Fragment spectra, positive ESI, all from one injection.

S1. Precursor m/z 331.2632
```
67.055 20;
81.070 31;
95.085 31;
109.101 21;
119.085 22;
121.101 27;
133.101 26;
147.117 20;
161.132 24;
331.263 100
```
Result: A weak lead: FA 22:4;O, C22H36O3, [M+H-H2O]+. Confidence 0.84. RT = 478 s.
Peak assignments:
67.055 C5H7+
81.070 C6H9+
95.085 C7H11+
109.101 C8H13+
119.085 C9H11+
121.101 C9H13+
133.101 C10H13+
147.117 C11H15+
161.132 C12H17+
331.263 C22H35O2+ precursor

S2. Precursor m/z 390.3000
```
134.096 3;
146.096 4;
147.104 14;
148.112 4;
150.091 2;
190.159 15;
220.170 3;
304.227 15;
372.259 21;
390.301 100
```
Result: Best ion formula, uncertain: C24H40NO3+. Confidence 0.54. RT = 478 s.
Peak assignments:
134.096 C9H12N+
146.096 C10H12N+
147.104 C10H13N+•
148.112 C10H14N+
150.091 C9H12NO+
190.159 C13H20N+
220.170 C14H22NO+
304.227 C19H30NO2+
390.301 C24H40NO3+ precursor

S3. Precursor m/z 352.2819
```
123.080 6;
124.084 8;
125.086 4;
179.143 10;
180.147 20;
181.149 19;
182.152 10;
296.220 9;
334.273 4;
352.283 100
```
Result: Losses from the precursor: C4H8 to 296.220. By mass alone: 123.080 C8H11O+. RT = 479 s

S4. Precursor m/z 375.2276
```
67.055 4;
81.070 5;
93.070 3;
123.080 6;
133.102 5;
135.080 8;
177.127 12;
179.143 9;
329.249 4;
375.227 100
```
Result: Best ion formula, uncertain: C21H31N2O4+. Confidence 0.66. RT = 480 s.
Peak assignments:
67.055 C5H7+
81.070 C6H9+
93.070 C7H9+
123.080 C8H11O+
133.102 C10H13+
135.080 C9H11O+
177.127 C12H17O+
179.143 C12H19O+
375.227 C21H31N2O4+ precursor

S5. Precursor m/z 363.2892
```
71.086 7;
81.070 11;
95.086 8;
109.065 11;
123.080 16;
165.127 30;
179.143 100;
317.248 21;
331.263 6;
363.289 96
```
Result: Tentatively methyl 11-(3,4-dimethyl-5-pentylfuran-2-yl)undec-10-enoate, CCCCCc1oc(C=CCCCCCCCCC(=O)OC)c(C)c1C or a related isomer (C23H38O3, [M+H]+). Confidence 0.55. RT = 481 s.
Chance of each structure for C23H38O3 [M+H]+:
methyl 11-(3,4-dimethyl-5-pentylfuran-2-yl)undec-10-enoate, CCCCCc1oc(C=CCCCCCCCCC(=O)OC)c(C)c1C: 0.55
other: 0.45
Peak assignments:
71.086 C5H11+
81.070 C6H9+
95.086 C7H11+
109.065 C7H9O+
123.080 C8H11O+
165.127 C11H17O+
179.143 C12H19O+
317.248 C21H33O2+
331.263 C22H35O2+
363.289 C23H39O3+ precursor

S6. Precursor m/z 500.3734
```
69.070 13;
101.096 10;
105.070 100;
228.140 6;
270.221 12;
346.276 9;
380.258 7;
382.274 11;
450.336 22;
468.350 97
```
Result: Best ion formula, uncertain: C31H50NO4+. Confidence 0.66. RT = 481 s.
Chance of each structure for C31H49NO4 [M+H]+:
CONC1CCC2(C)C(CCC3(C)C2C(=O)C=C2C4CC(C)(C(=O)O)CCC4(C)CCC23C)C1(C)C: 0.13
CCC1(OC)CC23CCN(CC4CC4)C(Cc4ccc(O)c(OC)c42)C3(C)CC1CC(O)C(C)(C)C: 0.10
other: 0.77
Peak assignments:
69.070 C5H9+
101.096 C6H13O+
105.070 C8H9+
270.221 C19H28N+
382.274 C25H36NO2+
450.336 C30H44NO2+

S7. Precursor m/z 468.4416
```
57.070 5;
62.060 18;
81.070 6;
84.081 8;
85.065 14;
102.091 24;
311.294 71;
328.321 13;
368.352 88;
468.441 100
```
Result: Likely CCCCCCCCCCCCCCCCCC(=O)OCCN1C(C)(C)CC(O)CC1(C)C or a close isomer (C29H57NO3, [M+H]+). Confidence 0.72. RT = 483 s.
Chance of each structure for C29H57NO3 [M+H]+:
CCCCCCCCCCCCCCCCCC(=O)OCCN1C(C)(C)CC(O)CC1(C)C: 0.72
other: 0.28
Peak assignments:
57.070 C4H9+
62.060 C2H8NO+
81.070 C6H9+
84.081 C5H10N+
85.065 C5H9O+
102.091 C5H12NO+
311.294 C20H39O2+
328.321 C20H42NO2+
368.352 C23H46NO2+
468.441 C29H58NO3+ precursor

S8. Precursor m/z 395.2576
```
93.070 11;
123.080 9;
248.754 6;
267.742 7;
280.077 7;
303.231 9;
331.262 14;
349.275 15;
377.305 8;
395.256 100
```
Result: Composition C26H35O3+; not identified further. A better scan would help confirm this. RT = 483 s

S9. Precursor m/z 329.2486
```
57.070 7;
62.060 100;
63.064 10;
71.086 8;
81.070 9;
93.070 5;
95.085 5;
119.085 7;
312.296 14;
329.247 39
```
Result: Composition C22H33O2+; not identified further. Some main peaks are unassigned, so the spectrum may be mixed. RT = 483 s

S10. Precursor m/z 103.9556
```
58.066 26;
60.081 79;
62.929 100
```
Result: Likely inorganic or metal-containing ion. A better scan would help confirm this. Confidence 0.78. RT = 486 s

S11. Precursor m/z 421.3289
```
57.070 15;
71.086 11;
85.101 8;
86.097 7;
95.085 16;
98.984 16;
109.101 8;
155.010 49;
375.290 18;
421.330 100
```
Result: By mass alone: 109.101 C8H13+, 95.085 C7H11+, 86.097 C5H12N+, 85.101 C6H13+, 71.086 C5H11+, 57.070 C4H9+. RT = 487 s

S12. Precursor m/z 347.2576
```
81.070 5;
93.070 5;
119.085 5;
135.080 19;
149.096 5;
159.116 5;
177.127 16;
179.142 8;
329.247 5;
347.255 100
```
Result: Losses from the precursor: H2O to 329.247. By mass alone: 149.096 C10H13O+, 135.080 C9H11O+, 119.085 C9H11+, 93.070 C7H9+, 81.070 C6H9+. RT = 488 s

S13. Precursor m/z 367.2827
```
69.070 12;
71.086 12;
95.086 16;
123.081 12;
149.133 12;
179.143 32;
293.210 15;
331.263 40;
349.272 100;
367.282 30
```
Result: Ion C22H39O4+, likely [M+H]+ of C22H38O4; structure open. Confidence 0.91. RT = 489 s.
Peak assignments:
69.070 C5H9+
71.086 C5H11+
95.086 C7H11+
123.081 C8H11O+
149.133 C11H17+
179.143 C12H19O+
293.210 C18H29O3+
331.263 C22H35O2+
367.282 C22H39O4+ precursor

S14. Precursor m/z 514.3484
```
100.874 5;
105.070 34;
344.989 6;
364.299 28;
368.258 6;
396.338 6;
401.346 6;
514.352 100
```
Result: Best ion formula, uncertain: C29H49NNaO5+. Another ion of the same compound would help confirm this. Confidence 0.63. RT = 491 s.
Peak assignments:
105.070 C8H9+
364.299 C26H38N+
396.338 C28H44O+•
514.352 C29H49NNaO5+ precursor

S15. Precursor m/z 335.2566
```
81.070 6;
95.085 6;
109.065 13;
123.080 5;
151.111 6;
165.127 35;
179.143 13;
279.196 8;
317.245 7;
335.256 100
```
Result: Ion C21H35O3+, likely [M+H]+ of C21H34O3; structure open. Confidence 0.76. RT = 491 s.
Peak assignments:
81.070 C6H9+
95.085 C7H11+
109.065 C7H9O+
123.080 C8H11O+
151.111 C10H15O+
165.127 C11H17O+
179.143 C12H19O+
279.196 C17H27O3+
335.256 C21H35O3+ precursor

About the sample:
Source given for the study: environmental samples
MS platform: Q Exactive
This injection: method: C18 reversed-phase, positive mode, Q Exactive DDA
Title: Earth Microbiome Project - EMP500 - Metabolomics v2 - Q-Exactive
